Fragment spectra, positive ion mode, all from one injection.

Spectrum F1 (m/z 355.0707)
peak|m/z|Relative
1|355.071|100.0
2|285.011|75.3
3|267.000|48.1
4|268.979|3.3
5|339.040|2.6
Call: Likely siloxane background ion. Retention 10.2 min.

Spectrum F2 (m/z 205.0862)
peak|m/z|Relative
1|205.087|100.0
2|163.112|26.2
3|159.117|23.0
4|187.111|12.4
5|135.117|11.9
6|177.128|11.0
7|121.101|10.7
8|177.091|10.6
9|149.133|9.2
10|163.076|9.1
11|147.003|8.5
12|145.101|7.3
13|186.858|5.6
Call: Ion formula probably C12H13O3+. A better scan would help confirm this. Retention 10.3 min.

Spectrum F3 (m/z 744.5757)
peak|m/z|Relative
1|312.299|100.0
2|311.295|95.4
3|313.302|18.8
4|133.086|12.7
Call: Ion formula probably C38H80NO12+. The selected precursor is its M+2 isotope peak. Retention 10.4 min.

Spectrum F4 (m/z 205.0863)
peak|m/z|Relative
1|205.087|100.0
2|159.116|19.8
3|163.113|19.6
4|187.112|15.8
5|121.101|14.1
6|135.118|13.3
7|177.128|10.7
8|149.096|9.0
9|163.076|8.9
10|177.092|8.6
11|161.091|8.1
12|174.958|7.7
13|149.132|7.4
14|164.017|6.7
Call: Ion formula probably C12H13O3+. A better scan would help confirm this. Retention 10.4 min.

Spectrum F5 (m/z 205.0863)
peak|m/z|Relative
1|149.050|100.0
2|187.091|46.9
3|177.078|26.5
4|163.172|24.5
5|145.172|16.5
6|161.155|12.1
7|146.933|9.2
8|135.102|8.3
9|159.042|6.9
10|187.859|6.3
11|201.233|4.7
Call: Ion formula probably C12H13O3+. A better scan would help confirm this. Much of the strong signal is not assigned to this ion. Retention 10.4 min.

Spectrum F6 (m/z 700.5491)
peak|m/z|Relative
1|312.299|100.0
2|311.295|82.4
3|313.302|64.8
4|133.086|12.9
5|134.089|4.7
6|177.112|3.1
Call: Ion formula probably C36H76NO11+. The selected precursor is its M+2 isotope peak. Retention 10.6 min.

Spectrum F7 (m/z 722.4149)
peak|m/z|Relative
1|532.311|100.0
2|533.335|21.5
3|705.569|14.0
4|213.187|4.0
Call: Tentatively Antioxidant TH-1790, Cc1cc(C(C)(C)C)c(O)c(C)c1Cn1c(=O)n(Cc2c(C)cc(C(C)(C)C)c(O)c2C)c(=O)n(Cc2c(C)cc(C(C)(C)C)c(O)c2C)c1=O (C42H57N3O6, [M+Na]+). Likely class: Benzene and substituted derivatives. A better scan would help confirm this. Retention 10.6 min.
Ranked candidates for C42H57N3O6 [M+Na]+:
  Antioxidant TH-1790, Cc1cc(C(C)(C)C)c(O)c(C)c1Cn1c(=O)n(Cc2c(C)cc(C(C)(C)C)c(O)c2C)c(=O)n(Cc2c(C)cc(C(C)(C)C)c(O)c2C)c1=O, p=53%
  CCc1cc(Cn2c(=O)n(Cc3cc(CC)c(O)c(C(C)(C)C)c3)c(=O)n(Cc3cc(CC)c(O)c(C(C)(C)C)c3)c2=O)cc(C(C)(C)C)c1O, p=3%
  CC(C)c1cc(Cn2c(=O)n(Cc3cc(C(C)C)c(O)c(C(C)C)c3)c(=O)n(Cc3cc(C(C)C)c(O)c(C(C)C)c3)c2=O)cc(C(C)C)c1O, p=3%
  other, p=41%

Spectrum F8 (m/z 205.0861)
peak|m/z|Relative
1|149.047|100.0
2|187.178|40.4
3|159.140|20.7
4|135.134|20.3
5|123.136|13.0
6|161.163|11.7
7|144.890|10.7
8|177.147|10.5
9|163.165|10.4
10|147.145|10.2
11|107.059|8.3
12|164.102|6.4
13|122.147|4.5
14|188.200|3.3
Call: Ion formula probably C12H13O3+. A better scan would help confirm this. Much of the strong signal is not assigned to this ion. Retention 10.7 min.

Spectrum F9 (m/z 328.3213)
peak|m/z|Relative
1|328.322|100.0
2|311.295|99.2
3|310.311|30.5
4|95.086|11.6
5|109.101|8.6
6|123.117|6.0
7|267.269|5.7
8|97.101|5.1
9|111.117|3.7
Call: Likely NAE 18:0, CCCCCCCCCCCCCCCCCC(=O)NCCO or a close isomer (C20H41NO2, [M+H]+). Likely class: Organonitrogen compounds. Retention 10.8 min.
Fragment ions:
  95.086 C7H11+
  97.101 C7H13+
  109.101 C8H13+
  123.117 C9H15+
  267.269 C18H35O+
  310.311 C20H40NO+
  311.295 C20H39O2+
  328.322 C20H42NO2+ (precursor)
Ranked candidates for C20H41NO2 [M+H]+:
  NAE 18:0, CCCCCCCCCCCCCCCCCC(=O)NCCO, p=70%
  other, p=30%

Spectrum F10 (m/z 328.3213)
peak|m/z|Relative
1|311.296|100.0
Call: The ion is C20H42NO2+. A better scan would help confirm this. Retention 10.8 min.
Fragment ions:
  311.296 C20H39O2+

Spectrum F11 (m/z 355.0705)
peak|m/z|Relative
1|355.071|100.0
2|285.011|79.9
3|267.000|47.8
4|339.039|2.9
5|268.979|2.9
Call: Likely siloxane background ion. Retention 11.1 min.

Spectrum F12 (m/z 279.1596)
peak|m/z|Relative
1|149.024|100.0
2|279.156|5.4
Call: Likely formula C16H22O4 ([M+H]+, ion C16H23O4+). Likely class: Benzene and substituted derivatives. Retention 11.4 min.
Fragment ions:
  149.024 C8H5O3+
  279.156 C16H23O4+ (precursor)
Ranked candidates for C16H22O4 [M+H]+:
  Diisobutyl phthalate, CC(C)COC(=O)c1ccccc1C(=O)OCC(C)C, p=23%
  Octyl hydrogen phthalate, CCCCCCCCOC(=O)c1ccccc1C(=O)O, p=6%
  Dibutyl phthalate, CCCCOC(=O)c1ccccc1C(=O)OCCCC, p=5%
  other, p=66%

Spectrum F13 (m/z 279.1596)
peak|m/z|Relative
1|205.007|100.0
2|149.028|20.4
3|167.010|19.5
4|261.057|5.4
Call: The ion is C16H23O4+. A better scan would help confirm this. Much of the strong signal is not assigned to this ion. Retention 11.4 min.

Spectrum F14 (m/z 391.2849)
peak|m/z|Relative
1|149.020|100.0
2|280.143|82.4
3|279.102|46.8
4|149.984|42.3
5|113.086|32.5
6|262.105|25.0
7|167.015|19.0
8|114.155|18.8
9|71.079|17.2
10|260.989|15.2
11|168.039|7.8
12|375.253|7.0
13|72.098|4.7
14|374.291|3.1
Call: Ion formula probably C24H39O4+. A better scan would help confirm this. Much of the strong signal is not assigned to this ion. Retention 11.4 min.

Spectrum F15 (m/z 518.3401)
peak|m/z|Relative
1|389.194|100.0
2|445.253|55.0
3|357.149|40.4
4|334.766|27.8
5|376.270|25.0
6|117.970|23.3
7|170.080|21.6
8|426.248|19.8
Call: Ion formula probably C30H49NO4P+. Another ion of the same compound would help confirm this. Retention 11.5 min.

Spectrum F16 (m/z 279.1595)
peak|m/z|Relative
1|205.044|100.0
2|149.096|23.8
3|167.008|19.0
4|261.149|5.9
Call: Ion formula probably C16H23O4+. Much of the strong signal is not assigned to this ion. Retention 11.5 min.

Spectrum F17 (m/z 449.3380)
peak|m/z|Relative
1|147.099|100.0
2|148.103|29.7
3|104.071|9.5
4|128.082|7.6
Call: Ion formula probably C26H45N2O4+. A better scan would help confirm this. Much of the strong signal is not assigned to this ion. Retention 11.7 min.

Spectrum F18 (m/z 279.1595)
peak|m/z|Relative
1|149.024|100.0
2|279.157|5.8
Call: Likely formula C16H22O4 ([M+H]+, ion C16H23O4+). Likely class: Benzene and substituted derivatives. Retention 11.8 min.
Fragment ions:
  149.024 C8H5O3+
  279.157 C16H23O4+ (precursor)
Ranked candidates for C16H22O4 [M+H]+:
  Dibutyl phthalate, CCCCOC(=O)c1ccccc1C(=O)OCCCC, p=30%
  Diisobutyl phthalate, CC(C)COC(=O)c1ccccc1C(=O)OCC(C)C, p=5%
  Octyl hydrogen phthalate, CCCCCCCCOC(=O)c1ccccc1C(=O)O, p=5%
  other, p=60%

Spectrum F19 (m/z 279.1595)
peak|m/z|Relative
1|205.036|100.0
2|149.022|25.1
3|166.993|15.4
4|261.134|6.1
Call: Ion formula probably C16H23O4+. Much of the strong signal is not assigned to this ion. Retention 11.8 min.

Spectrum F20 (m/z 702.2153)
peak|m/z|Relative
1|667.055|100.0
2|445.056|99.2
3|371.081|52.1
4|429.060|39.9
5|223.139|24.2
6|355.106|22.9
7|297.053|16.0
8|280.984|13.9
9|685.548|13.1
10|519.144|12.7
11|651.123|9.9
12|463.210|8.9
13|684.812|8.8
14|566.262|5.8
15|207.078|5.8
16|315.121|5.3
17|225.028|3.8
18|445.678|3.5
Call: Likely siloxane background ion. A better scan would help confirm this. Retention 12.0 min.

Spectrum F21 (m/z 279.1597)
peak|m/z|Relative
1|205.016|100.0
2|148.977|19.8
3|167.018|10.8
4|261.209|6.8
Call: Ion formula probably C16H23O4+. A better scan would help confirm this. Much of the strong signal is not assigned to this ion. Retention 12.0 min.

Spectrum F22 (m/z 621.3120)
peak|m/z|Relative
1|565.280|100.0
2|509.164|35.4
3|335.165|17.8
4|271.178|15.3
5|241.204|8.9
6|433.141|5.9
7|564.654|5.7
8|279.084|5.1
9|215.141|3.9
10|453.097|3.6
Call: Likely formula C33H50O7P2 ([M+H]+, ion C33H51O7P2+). Likely class: Benzene and substituted derivatives. A better scan would help confirm this. Retention 12.0 min.
Fragment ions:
  565.280 C30H47O6P2+
Ranked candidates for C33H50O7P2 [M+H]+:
  CC(C)(C)c1ccc(OP2OCC3(CO2)COP(=O)(Oc2ccc(C(C)(C)C)cc2C(C)(C)C)OC3)c(C(C)(C)C)c1, p=29%
  CC(C)(C)c1ccc(OP2(=O)OCC3(CO2)COP(=O)(c2ccc(C(C)(C)C)cc2C(C)(C)C)OC3)c(C(C)(C)C)c1 (in silico), p=3%
  other, p=68%

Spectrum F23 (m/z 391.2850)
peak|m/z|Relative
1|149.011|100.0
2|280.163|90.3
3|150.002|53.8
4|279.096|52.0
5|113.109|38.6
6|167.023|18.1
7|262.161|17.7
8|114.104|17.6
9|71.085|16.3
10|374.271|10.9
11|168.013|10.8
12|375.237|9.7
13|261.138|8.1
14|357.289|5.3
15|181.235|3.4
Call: Ion formula probably C24H39O4+. A better scan would help confirm this. Much of the strong signal is not assigned to this ion. Retention 12.2 min.

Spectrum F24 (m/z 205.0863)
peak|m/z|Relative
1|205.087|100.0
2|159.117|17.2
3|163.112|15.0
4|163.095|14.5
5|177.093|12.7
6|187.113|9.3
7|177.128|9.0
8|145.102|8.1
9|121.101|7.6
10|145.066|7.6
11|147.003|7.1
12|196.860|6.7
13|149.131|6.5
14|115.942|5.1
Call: Ion formula probably C12H13O3+. A better scan would help confirm this. Retention 12.2 min.

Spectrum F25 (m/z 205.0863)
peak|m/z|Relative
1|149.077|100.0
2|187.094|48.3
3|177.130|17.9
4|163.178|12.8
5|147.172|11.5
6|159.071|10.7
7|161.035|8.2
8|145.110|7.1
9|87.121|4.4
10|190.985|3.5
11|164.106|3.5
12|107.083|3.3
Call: Ion formula probably C12H13O3+. A better scan would help confirm this. Much of the strong signal is not assigned to this ion. Retention 12.2 min.

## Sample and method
Sample origin: Homo sapiens
Instrument: LTQ Velos ETD
Material: cerebrospinal fluid
Method: lipidomics LC-MS/MS positive mode
Clinical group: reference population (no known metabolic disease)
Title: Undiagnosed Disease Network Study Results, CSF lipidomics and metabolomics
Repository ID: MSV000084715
